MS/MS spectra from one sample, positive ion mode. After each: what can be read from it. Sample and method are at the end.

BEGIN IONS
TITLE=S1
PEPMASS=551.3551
551.359 98 C29H52NaO8+ (precursor)
549.357 13
492.351 12
491.333 57 C27H48NaO6+ loss of C2H4O2
440.238 20
439.232 24 C21H36NaO8+ loss of C8H16
437.214 11 C21H34NaO8+ loss of C8H18
431.315 11
380.207 10
379.209 32 C19H32NaO6+ loss of C10H20O2
185.080 100
167.069 40
139.074 28
119.099 8
END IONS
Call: Ion C29H52NaO8+, likely [M+Na]+ of C29H52O8; structure open. Eluted at 8.2 min.

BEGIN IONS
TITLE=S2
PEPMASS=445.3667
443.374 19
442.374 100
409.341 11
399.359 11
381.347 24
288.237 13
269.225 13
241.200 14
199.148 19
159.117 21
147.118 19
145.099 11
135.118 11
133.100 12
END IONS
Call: Best ion formula, uncertain: C29H49O3+. Much of the strong signal is not assigned to this ion. Eluted at 8.2 min.

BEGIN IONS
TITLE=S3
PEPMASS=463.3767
428.357 22
427.355 52 C29H47O2+ loss of 2 H2O
409.352 27
399.363 41 C28H47O+ loss of CH2O2 + H2O
381.351 100 C28H45+ loss of CH6O4
245.150 23
241.194 29 C18H25+
213.163 31 C16H21+
187.149 32 C14H19+
175.147 28 C13H19+
159.116 33 C12H15+
147.118 32 C11H15+
145.100 37 C11H13+
135.116 23 C10H15+
END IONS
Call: Best ion formula, uncertain: C29H51O4+. Eluted at 8.2 min.
Ranked candidates for C29H50O4 [M+H]+: CCC(C)(C)C(=O)CCC(C)C1CCC2C3C(O)CC4CC(O)CCC4(C)C3CC(O)C12C 14%; something else 86%

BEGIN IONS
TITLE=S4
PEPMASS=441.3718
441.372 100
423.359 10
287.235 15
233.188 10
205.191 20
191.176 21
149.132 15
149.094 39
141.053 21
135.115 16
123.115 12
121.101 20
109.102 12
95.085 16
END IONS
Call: Composition C30H49O2+; not identified further. Eluted at 8.2 min.

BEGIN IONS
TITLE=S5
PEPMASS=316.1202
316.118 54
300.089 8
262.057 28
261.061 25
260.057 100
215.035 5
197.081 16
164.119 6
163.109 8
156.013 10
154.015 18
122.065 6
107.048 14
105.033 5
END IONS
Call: Precursor loses C4H8 to 260.057. No formula scored well. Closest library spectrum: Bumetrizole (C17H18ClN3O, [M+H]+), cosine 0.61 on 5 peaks; too weak to name it. Eluted at 8.2 min.

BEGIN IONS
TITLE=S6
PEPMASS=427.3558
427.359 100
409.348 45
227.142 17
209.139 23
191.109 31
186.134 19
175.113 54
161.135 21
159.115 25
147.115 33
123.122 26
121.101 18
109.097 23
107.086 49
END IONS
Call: Composition C29H47O2+; not identified further. Much of the strong signal is not assigned to this ion. Eluted at 8.3 min.

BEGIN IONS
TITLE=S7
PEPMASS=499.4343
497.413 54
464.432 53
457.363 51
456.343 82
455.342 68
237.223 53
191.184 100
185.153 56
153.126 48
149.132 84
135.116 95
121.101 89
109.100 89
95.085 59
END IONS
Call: Low-mass fragments fit 121.101 C9H13+. No formula scored well. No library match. Eluted at 8.3 min.

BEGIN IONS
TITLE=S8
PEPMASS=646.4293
646.429 100 C35H61NNaO8+ (precursor)
644.421 14
587.404 11
586.411 41
534.308 8 C27H45NNaO8+ loss of C8H16
526.368 9
475.278 7
474.279 19 C25H41NNaO6+ loss of C10H20O2
414.267 8
298.160 11
280.154 24 C15H22NO4+
262.144 12 C15H20NO3+
234.149 11 C14H20NO2+
216.132 13
END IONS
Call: Ion C35H61NNaO8+, likely [M+Na]+ of C35H61NO8; structure open. This scan alone may not settle the call. Eluted at 8.4 min.

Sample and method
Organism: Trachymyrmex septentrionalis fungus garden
MS platform: maXis
Preparation in this study: Fungus gardens extracted with dichloromethane:methanol 2:1; UltiMate 3000 UPLC, Kinetex C18 1.7 um 50x2.1 mm column, maXis Q-TOF, ESI positive.
Extract: dichloromethane-methanol 2:1
Latitude and longitude as deposited: 34.58 N, 78.45 W
Material: fungus garden
Method: reverse phase C18, ESI positive, maXis Q-TOF
Project: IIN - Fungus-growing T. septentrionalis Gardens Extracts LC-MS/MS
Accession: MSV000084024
